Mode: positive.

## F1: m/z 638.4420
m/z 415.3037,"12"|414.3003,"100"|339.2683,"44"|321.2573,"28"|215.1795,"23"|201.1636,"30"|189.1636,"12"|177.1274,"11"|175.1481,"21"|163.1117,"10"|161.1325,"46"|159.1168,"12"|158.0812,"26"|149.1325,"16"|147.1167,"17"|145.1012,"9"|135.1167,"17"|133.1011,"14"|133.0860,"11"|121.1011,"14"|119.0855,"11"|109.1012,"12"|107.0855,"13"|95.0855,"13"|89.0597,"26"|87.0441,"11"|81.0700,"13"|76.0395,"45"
Likely formula C39H59NO6 ([M+H]+, ion C39H60NO6+). Retention time: 7.4 min.
Peak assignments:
- 76.0395: C2H6NO2+
- 81.0700: C6H9+
- 87.0441: C4H7O2+
- 95.0855: C7H11+
- 107.0855: C8H11+
- 109.1012: C8H13+
- 119.0855: C9H11+
- 121.1011: C9H13+
- 135.1167: C10H15+
- 145.1012: C11H13+
- 147.1167: C11H15+
- 149.1325: C11H17+
- 158.0812: C7H12NO3+
- 159.1168: C12H15+
- 161.1325: C12H17+
- 163.1117: C11H15O+
- 175.1481: C13H19+
- 177.1274: C12H17O+
- 189.1636: C14H21+
- 201.1636: C15H21+
- 215.1795: C16H23+
- 321.2573: C24H33+
- 339.2683: C24H35O+
- 414.3003: C26H40NO3+
Possible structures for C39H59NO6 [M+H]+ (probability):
- CC(C)Cc1ccc(C(C)C(=O)OC2CCC3(C)C(C2)CC(O)C2C3CCC3(C)C(C(C)CCC(=O)NCC(=O)O)CCC23)cc1 (in silico) (0.14)
- CC(C)Cc1ccc(C(C)C(=O)OC2CC3CC(O)CCC3(C)C3CCC4(C)C(C(C)CCC(=O)NCC(=O)O)CCC4C23)cc1 (in silico) (0.04)
- other (0.82)

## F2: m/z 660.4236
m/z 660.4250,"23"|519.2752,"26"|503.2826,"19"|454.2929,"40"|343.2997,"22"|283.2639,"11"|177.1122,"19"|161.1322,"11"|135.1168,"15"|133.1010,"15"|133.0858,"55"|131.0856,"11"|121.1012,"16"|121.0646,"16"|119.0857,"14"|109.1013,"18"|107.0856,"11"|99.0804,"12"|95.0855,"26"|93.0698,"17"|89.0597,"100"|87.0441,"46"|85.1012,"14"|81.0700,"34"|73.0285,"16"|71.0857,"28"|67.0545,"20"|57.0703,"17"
Likely formula C39H59NO6 ([M+Na]+, ion C39H59NNaO6+). This ion alone may not settle the call. Retention time: 7.4 min.
Peak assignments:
- 57.0703: C4H9+
- 67.0545: C5H7+
- 71.0857: C5H11+
- 73.0285: C3H5O2+
- 81.0700: C6H9+
- 85.1012: C6H13+
- 87.0441: C4H7O2+
- 93.0698: C7H9+
- 95.0855: C7H11+
- 99.0804: C6H11O+
- 107.0856: C8H11+
- 109.1013: C8H13+
- 119.0857: C9H11+
- 121.0646: C8H9O+
- 121.1012: C9H13+
- 131.0856: C10H11+
- 135.1168: C10H15+
- 161.1322: C12H17+
- 283.2639: C18H35O2+
- 343.2997: C24H39O+
- 454.2929: C26H41NNaO4+
- 660.4250: C39H59NNaO6+ precursor

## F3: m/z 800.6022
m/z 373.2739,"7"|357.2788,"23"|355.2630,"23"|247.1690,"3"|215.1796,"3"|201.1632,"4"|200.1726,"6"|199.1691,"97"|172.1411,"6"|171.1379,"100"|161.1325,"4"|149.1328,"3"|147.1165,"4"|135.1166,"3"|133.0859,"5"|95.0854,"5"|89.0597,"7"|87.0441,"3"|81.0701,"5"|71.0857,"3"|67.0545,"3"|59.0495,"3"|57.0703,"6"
Fragments with one fitting formula: 171.1379 C10H19O2+, 89.0597 C4H9O2+, 81.0701 C6H9+, 57.0703 C4H9+. Retention time: 7.9 min.

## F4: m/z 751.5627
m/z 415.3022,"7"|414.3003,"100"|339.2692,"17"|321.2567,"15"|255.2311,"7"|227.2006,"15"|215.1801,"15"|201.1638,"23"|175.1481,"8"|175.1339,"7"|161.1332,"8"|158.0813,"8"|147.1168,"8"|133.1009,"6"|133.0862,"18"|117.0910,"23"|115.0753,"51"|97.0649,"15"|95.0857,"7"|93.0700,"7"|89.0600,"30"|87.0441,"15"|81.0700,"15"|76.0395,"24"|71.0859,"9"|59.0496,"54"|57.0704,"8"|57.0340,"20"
Fragments with one fitting formula: 158.0813 C7H12NO3+, 147.1168 C11H15+, 117.0910 C6H13O2+, 115.0753 C6H11O2+, 97.0649 C6H9O+, 95.0857 C7H11+, 93.0700 C7H9+, 89.0600 C4H9O2+, 87.0441 C4H7O2+, 81.0700 C6H9+, 76.0395 C2H6NO2+, 71.0859 C5H11+, 59.0496 C3H7O+, 57.0704 C4H9+, 57.0340 C3H5O+. Often a marker: 89.0600 (polyethylene glycol unit); isomers are possible. Retention time: 8.9 min.

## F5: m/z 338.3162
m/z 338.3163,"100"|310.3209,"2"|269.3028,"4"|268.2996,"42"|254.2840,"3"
Formula candidates: C20H40N3O+ (score 0.83, explains 88%). Top candidate: [M+H]+ of C20H39N3O. Assuming C20H40N3O+: main product ions: 310.3209 C19H40N3+, 268.2996 C18H38N+, 254.2840 C17H36N+. Retention time: 8.0 min.

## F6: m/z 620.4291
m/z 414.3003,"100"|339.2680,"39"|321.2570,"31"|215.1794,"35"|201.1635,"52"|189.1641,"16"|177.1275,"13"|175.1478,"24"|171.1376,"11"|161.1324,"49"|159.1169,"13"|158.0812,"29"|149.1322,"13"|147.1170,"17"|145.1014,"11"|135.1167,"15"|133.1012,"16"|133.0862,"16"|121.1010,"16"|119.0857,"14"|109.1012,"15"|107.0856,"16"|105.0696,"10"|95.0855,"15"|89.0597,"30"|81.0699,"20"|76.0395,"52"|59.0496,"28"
Ion formula probably C39H58NO5+. Retention time: 7.8 min.
Peak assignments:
- 59.0496: C3H7O+
- 76.0395: C2H6NO2+
- 81.0699: C6H9+
- 95.0855: C7H11+
- 105.0696: C8H9+
- 107.0856: C8H11+
- 109.1012: C8H13+
- 119.0857: C9H11+
- 121.1010: C9H13+
- 135.1167: C10H15+
- 145.1014: C11H13+
- 147.1170: C11H15+
- 149.1322: C11H17+
- 158.0812: C7H12NO3+
- 159.1169: C12H15+
- 161.1324: C12H17+
- 171.1376: C10H19O2+
- 175.1478: C13H19+
- 177.1275: C12H17O+
- 189.1641: C14H21+
- 201.1635: C15H21+
- 215.1794: C16H23+
- 321.2570: C24H33+
- 339.2680: C24H35O+
- 414.3003: C26H40NO3+

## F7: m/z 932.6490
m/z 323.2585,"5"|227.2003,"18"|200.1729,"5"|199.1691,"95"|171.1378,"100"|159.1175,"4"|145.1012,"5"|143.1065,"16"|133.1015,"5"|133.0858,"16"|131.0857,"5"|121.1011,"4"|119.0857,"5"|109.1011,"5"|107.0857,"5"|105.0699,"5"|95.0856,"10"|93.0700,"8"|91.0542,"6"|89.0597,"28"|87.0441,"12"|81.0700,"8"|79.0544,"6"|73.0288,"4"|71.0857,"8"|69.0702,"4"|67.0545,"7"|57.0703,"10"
Ion formula probably C46H94NO17+. Retention time: 7.8 min.
Peak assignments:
- 57.0703: C4H9+
- 67.0545: C5H7+
- 69.0702: C5H9+
- 71.0857: C5H11+
- 73.0288: C3H5O2+
- 79.0544: C6H7+
- 81.0700: C6H9+
- 87.0441: C4H7O2+
- 89.0597: C4H9O2+
- 91.0542: C7H7+
- 93.0700: C7H9+
- 95.0856: C7H11+
- 105.0699: C8H9+
- 107.0857: C8H11+
- 109.1011: C8H13+
- 119.0857: C9H11+
- 121.1011: C9H13+
- 131.0857: C10H11+
- 143.1065: C8H15O2+
- 145.1012: C11H13+
- 159.1175: C12H15+
- 171.1378: C10H19O2+
- 199.1691: C12H23O2+
- 227.2003: C14H27O2+
- 323.2585: C20H35O3+
Possible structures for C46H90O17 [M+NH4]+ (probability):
- CCCCCCCCCC(=O)OCCOCCOCCOCCOCCOCCOCCOCCOCCOCCOCCOCCOCCOCCOC(=O)CCCCCCC (in silico) (0.08)
- CCCCCCCCCC(=O)OCCOCCOCCOCCOCCOCCOCCOCCOCCOCCOCCOCCOCCOCCOC(=O)C(CC)CCCC (in silico) (0.04)
- other (0.88)

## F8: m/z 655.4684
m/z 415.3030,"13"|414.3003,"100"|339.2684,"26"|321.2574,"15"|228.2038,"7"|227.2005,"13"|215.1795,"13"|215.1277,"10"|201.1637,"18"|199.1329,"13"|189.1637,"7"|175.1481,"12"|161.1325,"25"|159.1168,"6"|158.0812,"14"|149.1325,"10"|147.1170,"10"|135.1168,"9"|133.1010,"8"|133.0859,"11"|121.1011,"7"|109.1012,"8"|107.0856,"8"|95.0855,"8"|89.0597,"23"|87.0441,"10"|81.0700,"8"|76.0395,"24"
Likely formula C39H59NO6 ([M+NH4]+, ion C39H63N2O6+). Likely class: Steroids and steroid derivatives. Retention time: 7.4 min.
Peak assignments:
- 76.0395: C2H6NO2+
- 81.0700: C6H9+
- 87.0441: C4H7O2+
- 95.0855: C7H11+
- 107.0856: C8H11+
- 109.1012: C8H13+
- 121.1011: C9H13+
- 135.1168: C10H15+
- 147.1170: C11H15+
- 149.1325: C11H17+
- 158.0812: C7H12NO3+
- 159.1168: C12H15+
- 161.1325: C12H17+
- 175.1481: C13H19+
- 189.1637: C14H21+
- 199.1329: C11H19O3+
- 201.1637: C15H21+
- 215.1277: C11H19O4+
- 215.1795: C16H23+
- 227.2005: C14H27O2+
- 321.2574: C24H33+
- 339.2684: C24H35O+
- 414.3003: C26H40NO3+
Possible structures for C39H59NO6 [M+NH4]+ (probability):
- CC(C)Cc1ccc(C(C)C(=O)OC2CCC3(C)C(C2)CC(O)C2C3CCC3(C)C(C(C)CCC(=O)NCC(=O)O)CCC23)cc1 (in silico) (0.10)
- CC(C)Cc1ccc(C(C)C(=O)OC2CC3CC(O)CCC3(C)C3CCC4(C)C(C(C)CCC(=O)NCC(=O)O)CCC4C23)cc1 (in silico) (0.04)
- other (0.86)

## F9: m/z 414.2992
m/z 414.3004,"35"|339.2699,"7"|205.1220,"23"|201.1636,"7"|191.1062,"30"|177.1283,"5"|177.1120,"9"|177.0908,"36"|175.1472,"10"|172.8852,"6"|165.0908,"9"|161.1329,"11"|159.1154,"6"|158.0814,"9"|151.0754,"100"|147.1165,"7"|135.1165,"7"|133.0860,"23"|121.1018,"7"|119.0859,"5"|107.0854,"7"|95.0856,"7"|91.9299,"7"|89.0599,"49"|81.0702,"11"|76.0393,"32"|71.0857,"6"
Ion formula probably C26H40NO3+. Retention time: 9.2 min.
Peak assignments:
- 71.0857: C5H11+
- 76.0393: C2H6NO2+
- 81.0702: C6H9+
- 95.0856: C7H11+
- 107.0854: C8H11+
- 119.0859: C9H11+
- 121.1018: C9H13+
- 135.1165: C10H15+
- 147.1165: C11H15+
- 151.0754: C9H11O2+
- 158.0814: C7H12NO3+
- 161.1329: C12H17+
- 165.0908: C10H13O2+
- 175.1472: C13H19+
- 177.0908: C11H13O2+
- 177.1283: C12H17O+
- 191.1062: C12H15O2+
- 201.1636: C15H21+
- 205.1220: C13H17O2+
- 414.3004: C26H40NO3+ precursor

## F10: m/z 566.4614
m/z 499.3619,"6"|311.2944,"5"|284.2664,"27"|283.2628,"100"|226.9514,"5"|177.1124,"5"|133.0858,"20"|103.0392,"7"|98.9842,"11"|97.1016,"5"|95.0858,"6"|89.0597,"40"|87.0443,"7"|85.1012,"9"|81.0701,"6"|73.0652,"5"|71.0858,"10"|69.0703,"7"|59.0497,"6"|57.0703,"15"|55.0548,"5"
[M+NH4]+ of C30H60O8; a weak lead is CCCCCCCCCCCCCCCC(=O)OCCOCCOCCOCCOCCOCCOCC or something close to it. Retention time: 8.0 min.
Peak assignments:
- 55.0548: C4H7+
- 57.0703: C4H9+
- 59.0497: C3H7O+
- 69.0703: C5H9+
- 71.0858: C5H11+
- 73.0652: C4H9O+
- 81.0701: C6H9+
- 85.1012: C6H13+
- 87.0443: C4H7O2+
- 95.0858: C7H11+
- 97.1016: C7H13+
- 103.0392: C4H7O3+
- 283.2628: C18H35O2+
- 311.2944: C20H39O2+
Possible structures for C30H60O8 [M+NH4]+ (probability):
- CCCCCCCCCCCCCCCC(=O)OCCOCCOCCOCCOCCOCCOCC (0.59)
- other (0.41)

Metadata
Sample origin: Homo sapiens
Instrument: Q Exactive
Study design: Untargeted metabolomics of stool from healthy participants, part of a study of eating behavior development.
Clinical group: healthy
Material: stool
Extract: ethanol-water (9:1)
Method: C18 RP-UHPLC, Q Exactive, positive mode
Dataset: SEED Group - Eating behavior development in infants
